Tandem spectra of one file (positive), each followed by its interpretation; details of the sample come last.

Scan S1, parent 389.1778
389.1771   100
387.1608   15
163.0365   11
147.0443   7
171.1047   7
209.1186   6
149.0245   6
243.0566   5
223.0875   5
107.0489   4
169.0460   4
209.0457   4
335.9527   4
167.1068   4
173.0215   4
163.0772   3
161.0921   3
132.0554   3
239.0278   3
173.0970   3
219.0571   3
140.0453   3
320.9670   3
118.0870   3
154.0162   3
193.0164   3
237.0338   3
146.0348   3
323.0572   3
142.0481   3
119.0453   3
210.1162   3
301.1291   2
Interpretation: Fragments with one fitting formula: 161.0921 C6H13N2O3+, 140.0453 C5H6N3O2+, 132.0554 C7H6N3+, 118.0870 C5H12NO2+. No formula scored well. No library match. It comes off at 114 s.

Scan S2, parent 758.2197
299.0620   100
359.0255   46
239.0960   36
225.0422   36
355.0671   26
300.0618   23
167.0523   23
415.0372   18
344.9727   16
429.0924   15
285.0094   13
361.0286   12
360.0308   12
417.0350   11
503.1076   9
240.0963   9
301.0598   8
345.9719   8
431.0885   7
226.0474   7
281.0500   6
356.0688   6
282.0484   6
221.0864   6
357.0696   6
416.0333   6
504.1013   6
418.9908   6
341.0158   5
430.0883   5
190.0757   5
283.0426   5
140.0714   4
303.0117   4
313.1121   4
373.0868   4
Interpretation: Reads as siloxane background ion. It comes off at 105 s.

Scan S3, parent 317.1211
153.0187   100 C7H5O4+
203.0523   13 C6H12NaO6+
163.0381   12
154.0205   10
155.0698   8 C8H11O3+
143.0355   8
317.1234   7 C12H22NaO8+ precursor
245.0385   7
109.0632   6 C5H10NaO+
109.0320   6
193.0819   6
315.1459   6
175.9629   6
231.0198   6
270.1046   6
102.0873   5
125.0532   5
189.0352   5
125.0248   5
185.0544   5
107.0149   5
145.0283   5 C9H5O2+
163.0791   5
149.0648   5
117.0342   5 C8H5O+
128.0432   4
261.1233   4
123.0333   4
226.0935   4
237.0728   4
269.1018   4
144.0633   4
216.1281   4
156.0703   4
164.0432   4
184.1072   4
Interpretation: Tentative composition C12H22NaO8+. The call may need more than this one scan. It comes off at 82 s.

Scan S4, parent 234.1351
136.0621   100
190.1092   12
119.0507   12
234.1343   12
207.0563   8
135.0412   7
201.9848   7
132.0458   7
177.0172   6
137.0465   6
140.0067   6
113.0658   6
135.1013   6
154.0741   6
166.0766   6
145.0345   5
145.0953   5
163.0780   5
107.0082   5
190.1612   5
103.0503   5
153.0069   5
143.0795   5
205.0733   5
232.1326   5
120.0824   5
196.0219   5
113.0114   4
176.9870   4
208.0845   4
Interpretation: Fragments with one fitting formula: 135.1013 C6H15O3+. No formula scored well. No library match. It comes off at 90 s.

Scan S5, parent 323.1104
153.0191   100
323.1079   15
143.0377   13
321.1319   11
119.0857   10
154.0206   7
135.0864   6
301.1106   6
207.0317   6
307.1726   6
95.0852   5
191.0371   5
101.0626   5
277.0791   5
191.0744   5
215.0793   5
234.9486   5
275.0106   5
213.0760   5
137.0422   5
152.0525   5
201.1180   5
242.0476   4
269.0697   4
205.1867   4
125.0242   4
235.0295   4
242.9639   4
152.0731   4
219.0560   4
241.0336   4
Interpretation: Fragments with one fitting formula: 119.0857 C9H11+, 95.0852 C7H11+. No formula scored well. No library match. It comes off at 67 s.

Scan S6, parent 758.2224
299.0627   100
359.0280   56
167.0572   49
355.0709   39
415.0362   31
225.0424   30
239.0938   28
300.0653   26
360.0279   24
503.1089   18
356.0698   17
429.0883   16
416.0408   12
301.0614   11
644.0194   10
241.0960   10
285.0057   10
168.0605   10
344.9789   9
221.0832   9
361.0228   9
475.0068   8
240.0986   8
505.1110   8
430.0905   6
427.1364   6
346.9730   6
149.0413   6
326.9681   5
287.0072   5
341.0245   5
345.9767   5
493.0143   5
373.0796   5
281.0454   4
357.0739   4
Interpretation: Reads as siloxane background ion. It comes off at 69 s.

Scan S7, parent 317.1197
153.0192   100 C7H5O4+
216.1184   19
154.0238   17
317.1213   13 C12H22NaO8+ precursor
203.0570   12
98.0620   9
97.0306   9
117.0842   9
244.9790   8
127.0409   8
231.0761   8
231.0043   8
273.0402   8
117.0287   8
161.0267   8
262.1125   8
182.9924   7
171.0304   7
149.0582   7 C7H10NaO2+
315.1421   7
277.1281   7 C12H21O7+ loss of HNaO
161.9577   7
259.1089   6
196.1095   6
163.0268   6
246.0927   6
135.0483   6
173.0624   6
261.1357   6
311.1002   6
199.9983   6
212.1007   6
259.0134   6
198.0112   6
242.0824   6
311.9051   6
Interpretation: Tentative composition C12H22NaO8+. The call may need more than this one scan. It comes off at 88 s.

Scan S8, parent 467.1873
153.0179   100 C7H5O4+
467.1885   25 C21H32NaO10+ precursor
231.0661   11 C13H11O4+
259.0587   8 C12H12NaO5+
277.0350   7
149.0218   6 C6H6NaO3+
287.0582   6
154.0211   4
449.1768   4 C21H30NaO9+ loss of H2O
195.0288   3
109.0291   3
147.0428   3
167.0349   3
259.0335   3
305.0692   2
143.0354   2
Interpretation: Tentative composition C21H32NaO10+. It comes off at 110 s.

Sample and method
Organism or sample type: Acer (maple)
Acquired on: maXis
This injection: extract: dichloromethane-methanol (2:1); method: C18 reversed phase LC, maXis Q-TOF, ESI positive; material: maple leaves
Project: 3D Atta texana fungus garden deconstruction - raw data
